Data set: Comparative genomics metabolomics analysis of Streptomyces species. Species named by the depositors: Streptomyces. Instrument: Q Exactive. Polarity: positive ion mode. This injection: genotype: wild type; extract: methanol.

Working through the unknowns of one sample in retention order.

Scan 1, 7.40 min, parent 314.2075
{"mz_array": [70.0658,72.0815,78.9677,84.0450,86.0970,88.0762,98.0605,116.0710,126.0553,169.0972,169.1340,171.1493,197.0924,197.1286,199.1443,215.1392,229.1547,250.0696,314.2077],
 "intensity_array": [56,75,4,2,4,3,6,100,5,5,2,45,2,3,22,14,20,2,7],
 "assignment": ["C4H8N+","C4H10N+","","","C5H12N+","","C5H8NO+","C5H10NO2+","C6H8NO2+","C8H13N2O2+","","C9H19N2O+","","","C10H19N2O2+","C10H19N2O3+ (C5H9NO lost)","C11H21N2O3+ (C4H7NO lost)","","precursor"]}
Result: Tentatively Val-Val-Pro, CC(C)C(N)C(=O)NC(C(=O)N1CCCC1C(=O)O)C(C)C or a related isomer (C15H27N3O4, [M+H]+). Likely class: Carboxylic acids and derivatives. Estimated probability 0.60.
Candidates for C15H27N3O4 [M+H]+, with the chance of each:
  Val-Val-Pro, CC(C)C(N)C(=O)NC(C(=O)N1CCCC1C(=O)O)C(C)C (60%)
  not listed (40%)

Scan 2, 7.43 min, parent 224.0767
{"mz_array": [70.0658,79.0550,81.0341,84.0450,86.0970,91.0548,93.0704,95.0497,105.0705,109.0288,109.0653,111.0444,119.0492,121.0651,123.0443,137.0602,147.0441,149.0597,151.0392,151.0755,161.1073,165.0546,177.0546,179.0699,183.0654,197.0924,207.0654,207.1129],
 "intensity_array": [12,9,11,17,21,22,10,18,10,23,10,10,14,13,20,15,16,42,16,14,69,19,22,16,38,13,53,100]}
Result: By mass alone: 84.0450 C4H6NO+, 79.0550 C6H7+.

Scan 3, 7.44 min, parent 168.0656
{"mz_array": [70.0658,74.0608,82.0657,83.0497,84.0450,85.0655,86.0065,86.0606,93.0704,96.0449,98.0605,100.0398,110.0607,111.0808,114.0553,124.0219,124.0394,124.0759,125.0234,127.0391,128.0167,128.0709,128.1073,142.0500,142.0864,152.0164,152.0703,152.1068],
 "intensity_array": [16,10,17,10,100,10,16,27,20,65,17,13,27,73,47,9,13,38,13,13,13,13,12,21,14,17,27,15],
 "assignment": ["C4H8N+ (C4H2O3 lost)","","C5H8N+ (C3H2O3 lost)","C5H7O+ (C3H3NO2 lost)","C4H6NO+ (C4H4O2 lost)","C5H9O+ (C3HNO2 lost)","","C4H8NO+ (C4H2O2 lost)","C7H9+ (CHNO3 lost)","C5H6NO+ (C3H4O2 lost)","C5H8NO+ (C3H2O2 lost)","C4H6NO2+ (C4H4O lost)","C6H8NO+ (C2H2O2 lost)","","C5H8NO2+ (C3H2O lost)","","C6H6NO2+ (C2H4O lost)","C7H10NO+ (CO2 lost)","C6H5O3+ (C2H5N lost)","C6H7O3+ (C2H3N lost)","","","","C6H8NO3+ (C2H2 lost)","","","",""]}
Result: Ion formula probably C8H10NO3+. Estimated probability 0.77.

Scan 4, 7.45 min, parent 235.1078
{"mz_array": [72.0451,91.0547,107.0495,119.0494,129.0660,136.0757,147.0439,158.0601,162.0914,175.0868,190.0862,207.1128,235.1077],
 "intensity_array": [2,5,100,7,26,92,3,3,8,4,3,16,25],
 "assignment": ["","C7H7+","C7H7O+","C8H7O+","C5H9N2O2+","C8H10NO+ (C4H5NO2 lost)","","","C10H12NO+ (C2H3NO2 lost)","","","C11H15N2O2+ (CO lost)","precursor"]}
Result: Tentatively cyclo(L-Tyr-Ala), CC1NC(=O)C(Cc2ccc(O)cc2)NC1=O or a related isomer (C12H14N2O3, [M+H]+). Likely class: Carboxylic acids and derivatives. Estimated probability 0.69.
Candidates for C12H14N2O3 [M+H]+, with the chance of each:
  cyclo(L-Tyr-Ala), CC1NC(=O)C(Cc2ccc(O)cc2)NC1=O (69%)
  CC(O)C1=NC(Cc2ccc(O)cc2)C(=O)N1 (in silico) (3%)
  not listed (28%)

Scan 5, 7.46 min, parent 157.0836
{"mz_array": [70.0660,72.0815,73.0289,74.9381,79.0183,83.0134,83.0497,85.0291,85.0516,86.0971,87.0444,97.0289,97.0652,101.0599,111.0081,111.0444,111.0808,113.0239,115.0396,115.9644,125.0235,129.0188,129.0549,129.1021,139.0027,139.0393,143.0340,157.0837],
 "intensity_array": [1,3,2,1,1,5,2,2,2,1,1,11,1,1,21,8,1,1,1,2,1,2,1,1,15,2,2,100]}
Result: Ion formula probably C4H9N6O+. Another ion of the same compound would help confirm this.

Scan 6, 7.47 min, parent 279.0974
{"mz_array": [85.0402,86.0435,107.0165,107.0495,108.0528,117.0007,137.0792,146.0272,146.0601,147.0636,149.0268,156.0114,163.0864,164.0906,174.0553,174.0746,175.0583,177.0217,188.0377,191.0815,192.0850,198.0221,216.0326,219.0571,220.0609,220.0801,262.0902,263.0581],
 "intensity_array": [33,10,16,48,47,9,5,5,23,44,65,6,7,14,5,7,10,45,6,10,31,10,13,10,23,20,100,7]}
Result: Probably not a sample metabolite as such: calcium adduct ion, CaC13H21NOS+. Estimated probability 0.51.

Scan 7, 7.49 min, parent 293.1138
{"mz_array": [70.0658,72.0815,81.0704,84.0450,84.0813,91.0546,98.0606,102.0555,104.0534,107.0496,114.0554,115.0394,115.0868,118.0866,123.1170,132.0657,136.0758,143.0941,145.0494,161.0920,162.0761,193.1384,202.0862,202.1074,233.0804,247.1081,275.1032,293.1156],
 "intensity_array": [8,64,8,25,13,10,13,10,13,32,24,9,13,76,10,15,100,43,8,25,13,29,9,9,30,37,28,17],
 "assignment": ["C4H8N+","C4H10N+","C6H9+","C4H6NO+","C5H10N+","C7H7+","C5H8NO+","C4H8NO2+","","C7H7O+","C5H8NO2+","C5H7O3+","C5H11N2O+","C5H12NO2+","","C5H10NO3+","C8H10NO+","","C6H9O4+","C6H13N2O3+","C6H12NO4+","","C12H12NO2+ (C2H5NO3 lost)","","","C13H15N2O3+ (CH2O2 lost)","C14H15N2O4+ (H2O lost)","precursor"]}
Result: Ion formula probably C14H17N2O5+. Estimated probability 0.76.

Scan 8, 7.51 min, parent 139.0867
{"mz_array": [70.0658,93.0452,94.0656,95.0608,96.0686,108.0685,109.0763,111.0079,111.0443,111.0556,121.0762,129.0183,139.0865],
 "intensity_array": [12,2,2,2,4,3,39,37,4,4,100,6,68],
 "assignment": ["C4H8N+ (C3H3NO lost)","","","","","","C6H9N2+ (CH2O lost)","","","","C7H9N2+ (H2O lost)","","precursor"]}
Result: C7H11N2O+; most likely C7H10N2O as [M+H]+. No structure assigned. Estimated probability 0.89.
Candidates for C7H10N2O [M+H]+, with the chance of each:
  2-(3-methylpyrazin-2-yl)ethanol, Cc1nccnc1CCO (30%)
  2-(6-methylpyrazin-2-yl)ethanol, Cc1cncc(CCO)n1 (21%)
  2-(5-methylpyrazin-2-yl)ethanol, Cc1cnc(CCO)cn1 (5%)
  3-(2-methyl-1H-imidazol-5-yl)prop-2-en-1-ol, Cc1ncc(C=CCO)[nH]1 (3%)
  not listed (41%)
